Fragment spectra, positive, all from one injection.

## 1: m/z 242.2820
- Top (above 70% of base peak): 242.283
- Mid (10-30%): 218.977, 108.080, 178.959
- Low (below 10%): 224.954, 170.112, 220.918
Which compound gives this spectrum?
Tentative composition C16H36N+. A better scan would help confirm this. It comes off at 596 s.

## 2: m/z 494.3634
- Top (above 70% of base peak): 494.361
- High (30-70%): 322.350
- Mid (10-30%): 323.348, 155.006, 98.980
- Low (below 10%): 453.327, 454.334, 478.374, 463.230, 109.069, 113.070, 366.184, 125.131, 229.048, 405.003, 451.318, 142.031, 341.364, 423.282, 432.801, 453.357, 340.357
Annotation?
Tentative composition C25H53NO6P+. A better scan would help confirm this. It comes off at 574 s.

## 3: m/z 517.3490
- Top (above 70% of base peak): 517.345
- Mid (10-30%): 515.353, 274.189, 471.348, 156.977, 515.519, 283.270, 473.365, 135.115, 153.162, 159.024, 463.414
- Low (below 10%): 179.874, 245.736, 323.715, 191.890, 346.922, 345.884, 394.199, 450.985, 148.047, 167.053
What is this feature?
Tentative composition C29H50NaO6+. This ion alone may not settle the call. It comes off at 698 s.

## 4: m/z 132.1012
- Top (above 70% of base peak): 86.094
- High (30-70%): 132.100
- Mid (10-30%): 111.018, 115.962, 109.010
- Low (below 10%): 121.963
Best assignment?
The ion is C6H14NO2+. It comes off at 692 s.

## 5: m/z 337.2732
- Top (above 70% of base peak): 337.274 [precursor]
- Mid (10-30%): 81.069 [C6H9+]
- Low (below 10%): 95.085 [C7H11+], 83.085 [C6H11+], 151.141, 109.098, 123.113, 133.099, 111.118 [C8H15+], 97.101 [C7H13+], 161.129, 236.174, 119.084 [C9H11+], 263.233, 286.742, 226.910, 91.054 [C7H7+], 335.658, 100.081, 161.070, 280.129, 121.097
What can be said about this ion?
A weak lead: MG 18:2, C21H38O4, [M+H-H2O]+. It comes off at 541 s.

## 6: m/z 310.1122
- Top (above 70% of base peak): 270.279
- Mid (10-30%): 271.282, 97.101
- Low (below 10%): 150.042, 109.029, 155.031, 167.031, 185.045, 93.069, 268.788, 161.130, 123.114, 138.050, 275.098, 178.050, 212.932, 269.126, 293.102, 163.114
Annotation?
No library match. No formula scored well. By mass alone: 109.029 C6H5O2+, 97.101 C7H13+. It comes off at 616 s.

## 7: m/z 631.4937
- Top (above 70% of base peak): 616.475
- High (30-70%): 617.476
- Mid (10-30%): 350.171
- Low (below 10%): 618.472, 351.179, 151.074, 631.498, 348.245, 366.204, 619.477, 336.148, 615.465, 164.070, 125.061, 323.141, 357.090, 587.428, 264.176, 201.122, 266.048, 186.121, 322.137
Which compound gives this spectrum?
Tentative composition C37H68NaO6+. This ion alone may not settle the call. Some main peaks are unassigned, so the spectrum may be mixed. It comes off at 777 s.

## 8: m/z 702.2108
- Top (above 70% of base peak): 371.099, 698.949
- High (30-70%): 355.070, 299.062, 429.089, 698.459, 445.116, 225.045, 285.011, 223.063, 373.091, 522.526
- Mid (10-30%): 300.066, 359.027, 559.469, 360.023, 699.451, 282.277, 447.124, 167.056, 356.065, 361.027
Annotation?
Reads as siloxane background ion. A better scan would help confirm this. It comes off at 732 s.

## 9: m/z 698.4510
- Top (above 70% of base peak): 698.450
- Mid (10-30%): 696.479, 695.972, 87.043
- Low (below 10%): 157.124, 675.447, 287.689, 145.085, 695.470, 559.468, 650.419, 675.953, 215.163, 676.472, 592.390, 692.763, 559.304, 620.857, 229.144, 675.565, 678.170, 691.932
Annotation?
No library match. No formula scored well. By mass alone: 87.043 C4H7O2+. It comes off at 722 s.

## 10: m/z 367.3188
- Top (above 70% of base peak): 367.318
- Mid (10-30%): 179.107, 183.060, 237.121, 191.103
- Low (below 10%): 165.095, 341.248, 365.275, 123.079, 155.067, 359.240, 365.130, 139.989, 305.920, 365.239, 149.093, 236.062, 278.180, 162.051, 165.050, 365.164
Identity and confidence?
The ion is C21H44NaO3+. This ion alone may not settle the call. It comes off at 676 s.

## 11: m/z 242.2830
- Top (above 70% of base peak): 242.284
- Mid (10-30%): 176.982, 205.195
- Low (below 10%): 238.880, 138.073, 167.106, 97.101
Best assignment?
Tentative composition C16H36N+. A better scan would help confirm this. It comes off at 630 s.

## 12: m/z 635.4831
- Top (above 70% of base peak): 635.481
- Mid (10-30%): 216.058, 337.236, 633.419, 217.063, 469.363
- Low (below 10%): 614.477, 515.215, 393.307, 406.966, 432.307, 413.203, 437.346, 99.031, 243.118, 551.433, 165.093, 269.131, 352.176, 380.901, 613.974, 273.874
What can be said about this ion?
Tentative composition C36H68NaO7+. This ion alone may not settle the call. It comes off at 622 s.

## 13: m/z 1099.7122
- Top (above 70% of base peak): 204.086 [C8H14NO5+]
- High (30-70%): 572.526
- Mid (10-30%): 186.074 [C8H12NO4+], 1099.715 [precursor], 896.629 [C46H90NO15+], 366.134 [C21H20NO5+], 554.513, 573.527, 528.182, 282.277 [C18H36NO+], 168.063, 300.284, 144.065 [C6H10NO3+]
- Low (below 10%): 126.055 [C6H8NO2+], 184.070, 574.543, 138.054 [C7H8NO2+], 536.498, 897.636, 585.567, 144.040, 283.289
Best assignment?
Tentative composition C54H103N2O20+. It comes off at 660 s.

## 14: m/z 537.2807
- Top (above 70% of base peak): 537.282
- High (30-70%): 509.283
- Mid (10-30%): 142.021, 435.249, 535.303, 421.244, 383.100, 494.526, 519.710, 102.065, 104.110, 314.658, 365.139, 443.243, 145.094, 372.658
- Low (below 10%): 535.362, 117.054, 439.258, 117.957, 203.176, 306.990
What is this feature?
Tentative composition C33H37N4O3+. A better scan would help confirm this. It comes off at 579 s.

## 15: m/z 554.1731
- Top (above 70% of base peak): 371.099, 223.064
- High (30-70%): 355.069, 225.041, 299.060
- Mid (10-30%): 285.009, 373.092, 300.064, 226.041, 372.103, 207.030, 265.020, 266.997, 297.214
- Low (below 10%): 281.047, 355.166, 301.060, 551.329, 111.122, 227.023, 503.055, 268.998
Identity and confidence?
Reads as siloxane background ion. It comes off at 631 s.

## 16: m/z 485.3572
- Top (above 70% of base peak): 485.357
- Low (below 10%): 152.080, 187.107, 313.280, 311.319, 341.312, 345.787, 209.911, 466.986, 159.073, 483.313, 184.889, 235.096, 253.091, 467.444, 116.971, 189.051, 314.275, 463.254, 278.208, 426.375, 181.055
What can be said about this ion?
Tentative composition C29H50NaO4+. This ion alone may not settle the call. It comes off at 715 s.

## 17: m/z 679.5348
- Top (above 70% of base peak): 538.520 [C34H68NO3+]
- High (30-70%): 539.529, 536.506
- Mid (10-30%): 326.305 [C20H40NO2+], 677.392, 537.485 [C34H65O4+], 339.352, 313.278, 537.523, 677.519, 508.875, 677.471, 275.144, 518.491 [C34H64NO2+], 123.114, 217.194 [C16H25+], 396.301, 540.525, 607.390, 312.289 [C19H38NO2+], 338.334, 86.088
Best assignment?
A weak lead: PE-Cer 34:0;O3, C36H75N2O7P, [M+H]+. A better scan would help confirm this. It comes off at 692 s.

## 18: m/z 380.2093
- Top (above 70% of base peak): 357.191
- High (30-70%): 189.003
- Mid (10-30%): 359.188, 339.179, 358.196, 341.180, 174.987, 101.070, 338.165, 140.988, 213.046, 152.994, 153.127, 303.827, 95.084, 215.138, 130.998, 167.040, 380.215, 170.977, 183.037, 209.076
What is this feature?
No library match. No formula scored well. By mass alone: 101.070 C4H9N2O+. It comes off at 633 s.

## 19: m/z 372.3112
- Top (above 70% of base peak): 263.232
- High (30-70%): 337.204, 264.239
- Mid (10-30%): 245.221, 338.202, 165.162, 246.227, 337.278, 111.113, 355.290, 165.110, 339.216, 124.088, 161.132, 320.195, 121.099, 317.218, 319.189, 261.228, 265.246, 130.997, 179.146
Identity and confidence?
The ion is C21H42NO4+. Some main peaks are unassigned, so the spectrum may be mixed. It comes off at 549 s.

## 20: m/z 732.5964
- Top (above 70% of base peak): 570.547 [C35H72NO4+]
- High (30-70%): 571.552, 284.292, 552.534 [C35H70NO3+]
- Mid (10-30%): 553.538, 184.074, 534.523 [C35H68NO2+], 87.043 [C4H7O2+], 266.285 [C18H36N+], 729.540, 730.569, 572.543 [C38H70NO2+], 728.983, 730.478, 175.130
- Low (below 10%): 299.262, 676.583, 218.155 [C14H20NO+], 233.175 [C12H25O4+], 283.124, 254.288, 256.189 [C14H26NO3+]
Best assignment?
Likely formula C41H81NO9 ([M+H]+, ion C41H82NO9+). Likely class: Sphingolipids. It comes off at 747 s.

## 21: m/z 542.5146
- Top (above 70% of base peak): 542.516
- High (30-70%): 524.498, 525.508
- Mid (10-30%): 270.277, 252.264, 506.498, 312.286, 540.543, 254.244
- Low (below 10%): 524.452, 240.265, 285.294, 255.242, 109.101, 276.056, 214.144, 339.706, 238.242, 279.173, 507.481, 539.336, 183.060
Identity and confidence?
The ion is C33H68NO4+. It comes off at 765 s.

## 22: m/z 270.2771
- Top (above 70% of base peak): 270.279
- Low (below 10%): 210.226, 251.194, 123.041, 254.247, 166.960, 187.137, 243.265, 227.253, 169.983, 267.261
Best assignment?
Tentative composition C17H36NO+. A better scan would help confirm this. It comes off at 683 s.

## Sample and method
Acquired on: maXis
Study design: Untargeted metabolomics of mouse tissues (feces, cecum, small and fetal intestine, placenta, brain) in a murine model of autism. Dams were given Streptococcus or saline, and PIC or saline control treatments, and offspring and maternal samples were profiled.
Run type: pooled QC
Dataset: CalTech murine model autism study
Keywords: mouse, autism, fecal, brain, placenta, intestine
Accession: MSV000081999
